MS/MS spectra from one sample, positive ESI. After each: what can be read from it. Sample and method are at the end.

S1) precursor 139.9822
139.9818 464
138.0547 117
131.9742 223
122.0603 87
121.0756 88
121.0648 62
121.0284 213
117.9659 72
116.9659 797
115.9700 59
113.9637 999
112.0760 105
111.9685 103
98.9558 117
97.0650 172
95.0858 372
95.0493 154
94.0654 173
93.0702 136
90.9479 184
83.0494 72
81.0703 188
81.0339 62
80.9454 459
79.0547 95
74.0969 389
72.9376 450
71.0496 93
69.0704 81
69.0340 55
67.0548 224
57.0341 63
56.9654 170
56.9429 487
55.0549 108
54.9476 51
Likely inorganic or metal-containing ion. (p = 0.80). RT 1.9 min.

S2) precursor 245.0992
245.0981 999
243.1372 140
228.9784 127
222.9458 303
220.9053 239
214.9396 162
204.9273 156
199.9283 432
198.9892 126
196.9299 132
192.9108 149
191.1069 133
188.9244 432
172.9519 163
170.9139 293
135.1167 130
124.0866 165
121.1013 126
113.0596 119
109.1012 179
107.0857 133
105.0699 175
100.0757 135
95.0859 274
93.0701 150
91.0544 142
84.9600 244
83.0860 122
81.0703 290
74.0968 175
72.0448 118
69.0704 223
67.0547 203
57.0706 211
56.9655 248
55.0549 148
Best ion formula, uncertain: C9H18NaO6+. This ion alone may not settle the call. RT 2.0 min.

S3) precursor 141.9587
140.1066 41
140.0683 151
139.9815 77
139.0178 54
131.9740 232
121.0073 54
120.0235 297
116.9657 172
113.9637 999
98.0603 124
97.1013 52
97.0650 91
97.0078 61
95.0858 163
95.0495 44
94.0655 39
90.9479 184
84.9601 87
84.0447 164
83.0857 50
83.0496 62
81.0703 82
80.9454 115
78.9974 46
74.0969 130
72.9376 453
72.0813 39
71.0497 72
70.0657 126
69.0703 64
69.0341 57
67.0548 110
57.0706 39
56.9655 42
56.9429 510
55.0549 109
Probably not a sample metabolite as such: iron adduct ion, FeC3H4NO2+. (p = 0.97). RT 1.9 min.

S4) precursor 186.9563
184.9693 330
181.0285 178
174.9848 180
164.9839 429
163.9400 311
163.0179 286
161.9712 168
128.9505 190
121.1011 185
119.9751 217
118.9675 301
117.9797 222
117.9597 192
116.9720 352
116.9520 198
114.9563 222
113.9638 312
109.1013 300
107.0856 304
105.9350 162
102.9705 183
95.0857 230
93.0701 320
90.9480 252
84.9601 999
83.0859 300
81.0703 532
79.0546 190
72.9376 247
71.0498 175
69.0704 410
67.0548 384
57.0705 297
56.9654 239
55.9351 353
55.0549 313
Likely inorganic or metal-containing ion. A better scan would help confirm this. (p = 0.78). RT 1.9 min.

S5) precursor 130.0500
130.0498 152 C5H8NO3+ (precursor)
128.1071 30
122.0191 65
120.0235 90
112.0757 24
107.9503 20
99.0033 30
97.0078 352
86.0967 354
86.0603 39
85.0652 62
85.0481 41
84.0812 75
84.0448 999 C4H6NO+ (CH2O2 lost)
83.0859 30
83.0495 26
82.0656 45
78.9975 109
74.0241 161 C2H4NO2+ (C3H4O lost)
72.0813 24
70.0657 68
69.0704 45
67.0548 26
60.9871 29
57.0705 24
57.0342 23
56.9654 22
56.0501 45 C3H6N+ (C2H2O3 lost)
55.0549 47 C4H7+ (CHNO3 lost)
Likely Pyroglutamic acid, O=C1CCC(C(=O)O)N1 or a close isomer (C5H7NO3, [M+H]+). Class: Carboxylic acids and derivatives. (p = 0.75). RT 2.0 min.
Chance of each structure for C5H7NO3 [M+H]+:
- Pyroglutamic acid, O=C1CCC(C(=O)O)N1, p=0.37
- 4-hydroxy-2,3-dihydro-1H-pyrrole-2-carboxylic acid, O=C(O)C1CC(O)=CN1, p=0.03
- other, p=0.60

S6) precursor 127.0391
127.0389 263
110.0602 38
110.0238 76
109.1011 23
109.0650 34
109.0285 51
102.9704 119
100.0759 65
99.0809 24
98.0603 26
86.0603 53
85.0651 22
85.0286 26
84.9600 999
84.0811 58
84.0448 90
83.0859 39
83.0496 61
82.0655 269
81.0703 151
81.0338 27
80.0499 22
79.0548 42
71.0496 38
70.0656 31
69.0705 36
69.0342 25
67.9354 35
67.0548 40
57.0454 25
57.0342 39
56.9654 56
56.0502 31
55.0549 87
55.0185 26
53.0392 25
The ion is C6H7O3+. A better scan would help confirm this. Much of the strong signal is not assigned to this ion. RT 1.9 min.

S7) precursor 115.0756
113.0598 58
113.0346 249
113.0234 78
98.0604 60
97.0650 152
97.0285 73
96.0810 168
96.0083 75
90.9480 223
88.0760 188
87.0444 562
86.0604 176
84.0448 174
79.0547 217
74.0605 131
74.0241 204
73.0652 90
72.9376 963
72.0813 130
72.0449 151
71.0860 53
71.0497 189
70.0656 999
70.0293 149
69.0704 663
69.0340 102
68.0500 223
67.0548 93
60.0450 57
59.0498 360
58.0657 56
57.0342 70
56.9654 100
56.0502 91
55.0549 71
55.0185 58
Mass differences fit H2O to 97.0650, C2H4 to 87.0444, 2 H2O to 79.0547, CH2O2 to 69.0704. Low-mass fragments fit 113.0598 C6H9O2+, 97.0650 C6H9O+, 87.0444 C4H7O2+, 86.0604 C4H8NO+, 84.0448 C4H6NO+, 74.0605 C3H8NO+, 73.0652 C4H9O+, 72.0449 C3H6NO+, 71.0860 C5H11+, 71.0497 C4H7O+, 70.0656 C4H8N+, 70.0293 C3H4NO+, 69.0704 C5H9+, 69.0340 C4H5O+, 68.0500 C4H6N+, 67.0548 C5H7+, 60.0450 C2H6NO+, 59.0498 C3H7O+, 58.0657 C3H8N+, 57.0342 C3H5O+, 56.0502 C3H6N+, 55.0549 C4H7+, 55.0185 C3H3O+. Often a marker: 84.0448 (glutamate or glutamine fragment), 70.0656 (proline immonium); isomers are possible. RT 1.9 min.

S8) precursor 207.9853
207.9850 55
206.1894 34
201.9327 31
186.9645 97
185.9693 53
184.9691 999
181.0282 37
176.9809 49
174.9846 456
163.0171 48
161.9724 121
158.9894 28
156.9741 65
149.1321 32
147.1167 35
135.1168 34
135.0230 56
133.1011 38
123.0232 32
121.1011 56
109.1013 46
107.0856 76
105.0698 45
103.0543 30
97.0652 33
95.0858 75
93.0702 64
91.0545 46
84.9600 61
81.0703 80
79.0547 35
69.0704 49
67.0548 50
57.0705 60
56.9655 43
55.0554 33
Unassigned. RT 1.9 min.

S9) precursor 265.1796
265.1789 999 C16H25O3+ (precursor)
263.1936 112
256.9402 49
250.1561 89 C15H22O3+•
235.1331 45 C14H19O3+ (C2H6 lost)
209.1169 152 C12H17O3+ (C4H8 lost)
192.9101 50
184.9691 130
174.9849 44
172.9523 86
149.1318 110 C11H17+ (C5H8O3 lost)
135.1167 138 C10H15+ (C6H10O3 lost)
133.1012 53 C10H13+ (C6H12O3 lost)
131.0854 52 C10H11+ (C6H14O3 lost)
123.1168 112 C9H15+ (C7H10O3 lost)
121.1014 194 C9H13+ (C7H12O3 lost)
109.1012 241 C8H13+ (C8H12O3 lost)
107.0856 150 C8H11+ (C8H14O3 lost)
105.0700 82 C8H9+ (C8H16O3 lost)
100.0759 872
97.1015 105 C7H13+ (C9H12O3 lost)
97.0652 82 C6H9O+ (C10H16O2 lost)
95.0857 387 C7H11+ (C9H14O3 lost)
95.0495 47 C6H7O+ (C10H18O2 lost)
93.0701 200 C7H9+ (C9H16O3 lost)
91.0546 89 C7H7+ (C9H18O3 lost)
84.9601 99
83.0859 125 C6H11+ (C10H14O3 lost)
81.0703 357 C6H9+ (C10H16O3 lost)
79.0547 149 C6H7+ (C10H18O3 lost)
72.0449 378
71.0860 97 C5H11+ (C11H14O3 lost)
69.0704 277 C5H9+ (C11H16O3 lost)
67.0548 220 C5H7+ (C11H18O3 lost)
57.0705 555 C4H9+
55.0550 103 C4H7+
Best ion formula, uncertain: C16H25O3+. The call may need more than this one scan. (p = 0.69). RT 1.9 min.

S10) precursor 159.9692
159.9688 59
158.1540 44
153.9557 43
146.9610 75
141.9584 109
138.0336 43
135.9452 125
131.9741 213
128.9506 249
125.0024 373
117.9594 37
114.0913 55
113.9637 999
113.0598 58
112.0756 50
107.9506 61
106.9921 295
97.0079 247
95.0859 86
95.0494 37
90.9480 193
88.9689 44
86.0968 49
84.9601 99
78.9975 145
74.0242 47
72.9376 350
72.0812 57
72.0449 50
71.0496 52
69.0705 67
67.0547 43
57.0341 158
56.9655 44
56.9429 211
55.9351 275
Likely inorganic or metal-containing ion. (p = 0.80). RT 1.9 min.

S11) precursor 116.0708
116.0707 243 C5H10NO2+ (precursor)
114.0914 999
114.0550 116
113.9636 61
99.0443 47 C5H7O2+ (NH3 lost)
98.0603 43 C5H8NO+ (H2O lost)
97.0651 78
96.0811 61
88.0761 127 C4H10NO+ (CO lost)
87.0444 379 C4H7O2+ (CH3N lost)
86.0603 50 C4H8NO+ (CH2O lost)
84.0447 111 C4H6NO+ (CH4O lost)
79.0547 100
74.9381 60
74.0605 96 C3H8NO+ (C2H2O lost)
74.0241 173 C2H4NO2+ (C3H6 lost)
73.0653 65 C4H9O+ (HNCO lost)
72.9376 43
72.0813 619 C4H10N+ (CO2 lost)
72.0449 89 C3H6NO+ (C2H4O lost)
71.0688 32
71.0497 143 C4H7O+ (CH3NO lost)
70.0656 672 C4H8N+ (CH2O2 lost)
69.0704 390
69.0340 46 C4H5O+ (CH5NO lost)
68.0500 71 C4H6N+ (CH4O2 lost)
60.0451 48 C2H6NO+ (C3H4O lost)
59.0736 59
59.0498 242 C3H7O+ (C2H3NO lost)
58.0658 93 C3H8N+ (C2H2O2 lost)
57.0706 33
57.0341 67 C3H5O+ (C2H5NO lost)
56.9654 57
56.0501 72 C3H6N+ (C2H4O2 lost)
55.0549 106 C4H7+ (CH3NO2 lost)
55.0185 40
Likely formula C5H9NO2 ([M+H]+, ion C5H10NO2+). (p = 0.84). RT 1.9 min.
Chance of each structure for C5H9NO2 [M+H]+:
- Allylglycine, C=CCC(N)C(=O)O, p=0.06
- Proline, O=C(O)C1CCCN1, p=0.06
- other, p=0.88

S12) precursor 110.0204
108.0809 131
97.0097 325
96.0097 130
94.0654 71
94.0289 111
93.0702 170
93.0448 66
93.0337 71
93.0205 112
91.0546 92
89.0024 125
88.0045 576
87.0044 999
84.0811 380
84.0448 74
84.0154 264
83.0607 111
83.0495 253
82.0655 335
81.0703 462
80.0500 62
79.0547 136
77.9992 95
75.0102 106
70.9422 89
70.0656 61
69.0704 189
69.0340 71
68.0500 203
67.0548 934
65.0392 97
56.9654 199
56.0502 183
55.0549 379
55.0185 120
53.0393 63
Low-mass fragments fit 65.0392 C5H5+, 55.0185 C3H3O+. RT 1.9 min.

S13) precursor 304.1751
286.2520 21
281.9015 29
226.8926 39
208.8825 86
197.8907 34
180.8869 29
176.9374 25
159.0649 112 C7H11O4+ (C7H15NO2 lost)
149.1317 25
149.0121 32
135.1163 30
133.1012 34
131.0857 27
121.1011 68 C9H13+ (C5H13NO6 lost)
119.0853 27
114.0631 69
113.0598 999 C6H9O2+ (C8H17NO4 lost)
109.1015 42 C8H13+ (C6H13NO6 lost)
107.0857 76 C8H11+ (C6H15NO6 lost)
95.0859 108 C7H11+
93.0702 39
90.9766 21
84.9600 126
81.0704 111 C6H9+
71.0859 28
69.0704 38
69.0341 107 C4H5O+
67.0548 36
57.0705 70 C4H9+
56.9655 23
55.9353 21
55.0549 40
[M+NH4]+ of C14H22O6; best candidate, uncertain: C=C(C)C(=O)OCCOCCOCCOC(=O)C(=C)C. (p = 0.52). RT 1.9 min.
Chance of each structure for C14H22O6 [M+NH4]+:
- C=C(C)C(=O)OCCOCCOCCOC(=O)C(=C)C, p=0.52
- other, p=0.48

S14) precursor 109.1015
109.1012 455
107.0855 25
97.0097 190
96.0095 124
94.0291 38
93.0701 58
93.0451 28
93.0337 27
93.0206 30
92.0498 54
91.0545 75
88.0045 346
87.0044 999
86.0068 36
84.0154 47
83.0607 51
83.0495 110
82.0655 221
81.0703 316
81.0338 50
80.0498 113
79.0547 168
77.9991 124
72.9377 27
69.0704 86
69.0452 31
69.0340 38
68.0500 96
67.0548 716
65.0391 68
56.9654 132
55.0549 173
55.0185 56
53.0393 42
The ion is C8H13+. May be an in-source fragment. RT 2.0 min.

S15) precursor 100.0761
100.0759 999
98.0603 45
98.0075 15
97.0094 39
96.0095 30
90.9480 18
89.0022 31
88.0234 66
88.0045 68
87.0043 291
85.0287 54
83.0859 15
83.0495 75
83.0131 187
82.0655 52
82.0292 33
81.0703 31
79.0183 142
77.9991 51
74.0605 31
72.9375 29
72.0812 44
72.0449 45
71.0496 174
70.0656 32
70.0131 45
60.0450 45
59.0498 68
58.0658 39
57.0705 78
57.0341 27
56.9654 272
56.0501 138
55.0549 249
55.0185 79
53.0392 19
Likely formula C5H9NO ([M+H]+, ion C5H10NO+). RT 1.9 min.

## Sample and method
Mass spectrometer: Q Exactive Plus
Preparation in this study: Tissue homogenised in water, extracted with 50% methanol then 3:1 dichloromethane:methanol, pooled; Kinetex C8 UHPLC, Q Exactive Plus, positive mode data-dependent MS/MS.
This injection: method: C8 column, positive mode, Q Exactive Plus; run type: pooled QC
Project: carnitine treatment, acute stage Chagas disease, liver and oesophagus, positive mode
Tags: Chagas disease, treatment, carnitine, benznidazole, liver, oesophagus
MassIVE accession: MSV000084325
